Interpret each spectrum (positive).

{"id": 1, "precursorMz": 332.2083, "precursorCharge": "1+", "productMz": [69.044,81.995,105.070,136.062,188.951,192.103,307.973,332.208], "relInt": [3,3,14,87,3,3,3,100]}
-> Candidate ion formulas, none certain: C17H26N5O2+ 0.63. The first would be C17H25N5O2 as [M+H]+. If C17H26N5O2+: assigned ions: 136.062 C5H6N5+, 105.070 C8H9+. Retention 261 s.

{"id": 2, "precursorMz": 410.3162, "precursorCharge": "1+", "productMz": [67.055,81.070,83.060,83.065,95.060,95.086,106.049,121.101,126.103,206.098,207.174,250.254,392.277,410.316], "relInt": [4,6,29,4,7,5,4,5,100,3,7,7,3,36], "ion": ["C5H7+","C6H9+","C4H7N2+","","C5H7N2+","C7H11+","","C9H13+","C6H12N3+","","C14H23O+","C17H32N+","","C26H40N3O+ precursor"]}
-> Best ion formula, uncertain: C26H40N3O+. Retention 365 s.

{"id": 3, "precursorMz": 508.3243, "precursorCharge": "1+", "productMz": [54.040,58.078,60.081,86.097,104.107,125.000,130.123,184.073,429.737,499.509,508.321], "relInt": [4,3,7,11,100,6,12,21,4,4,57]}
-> Fragments with one fitting formula: 130.123 C7H16NO+, 104.107 C5H14NO+, 86.097 C5H12N+, 60.081 C3H10N+. Possible markers: 104.107 (choline). Candidate ion formulas, none certain: C26H47NNaO7+ 0.45. Retention 398 s.

{"id": 4, "precursorMz": 516.3421, "precursorCharge": "1+", "productMz": [81.979,86.097,91.120,104.107,132.102,146.982,457.269,516.344], "relInt": [3,24,3,100,23,8,57,14], "ion": ["","C5H12N+","","C5H14NO+","C6H14NO2+","C2H5NaO4P+","C22H43NaO6P+ loss of C3H9N","C25H52NNaO6P+ precursor"]}
-> Likely formula C25H52NO6P ([M+Na]+, ion C25H52NNaO6P+). Likely class: Glycerophospholipids. Retention 405 s.

{"id": 5, "precursorMz": 374.2692, "precursorCharge": "1+", "productMz": [70.065,90.055,116.071,119.085,121.101,131.086,133.101,145.101,159.117,187.148,201.164,267.211,285.222,374.274], "relInt": [16,100,47,14,14,16,14,17,16,16,23,29,33,38], "ion": ["C4H8N+","C3H8NO2+","C5H10NO2+","C9H11+","C9H13+","C10H11+","C10H13+","C11H13+","C12H15+","C14H19+","C15H21+","C20H27+","C20H29O+ loss of C3H7NO2",""]}
-> Tentatively the lipid FA 20:5 amide of alanine (C23H35NO3, [M+H]+). Retention 413 s.

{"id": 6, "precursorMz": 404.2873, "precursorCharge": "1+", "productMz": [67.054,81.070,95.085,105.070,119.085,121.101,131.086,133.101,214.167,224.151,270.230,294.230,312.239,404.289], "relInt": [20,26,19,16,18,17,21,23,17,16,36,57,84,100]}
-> Best ion formula, uncertain: C25H39O4+. The selected precursor is its M+1 isotope peak. Retention 441 s.

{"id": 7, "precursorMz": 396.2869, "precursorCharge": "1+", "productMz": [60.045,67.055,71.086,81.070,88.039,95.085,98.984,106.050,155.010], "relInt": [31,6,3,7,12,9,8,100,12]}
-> Composition C19H43NO5P+; not identified further. This scan alone may not settle the call. Retention 441 s.

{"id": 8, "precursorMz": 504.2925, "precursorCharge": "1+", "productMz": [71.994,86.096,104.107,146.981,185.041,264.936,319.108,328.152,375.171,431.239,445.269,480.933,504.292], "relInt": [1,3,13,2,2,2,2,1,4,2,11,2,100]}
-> Fragments with one fitting formula: 104.107 C5H14NO+, 86.096 C5H12N+. Possible markers: 104.107 (choline), 86.096 (leucine or isoleucine immonium). Retention 464 s.

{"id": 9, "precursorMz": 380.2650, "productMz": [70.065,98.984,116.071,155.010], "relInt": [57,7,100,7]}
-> Fragments with one fitting formula: 116.071 C5H10NO2+, 70.065 C4H8N+. Possible markers: 70.065 (proline immonium). Candidate ion formulas, none certain: C18H38NO7+ 0.57. Retention 485 s.

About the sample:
Source given for the study: environmental samples
MS platform: Q Exactive
Sample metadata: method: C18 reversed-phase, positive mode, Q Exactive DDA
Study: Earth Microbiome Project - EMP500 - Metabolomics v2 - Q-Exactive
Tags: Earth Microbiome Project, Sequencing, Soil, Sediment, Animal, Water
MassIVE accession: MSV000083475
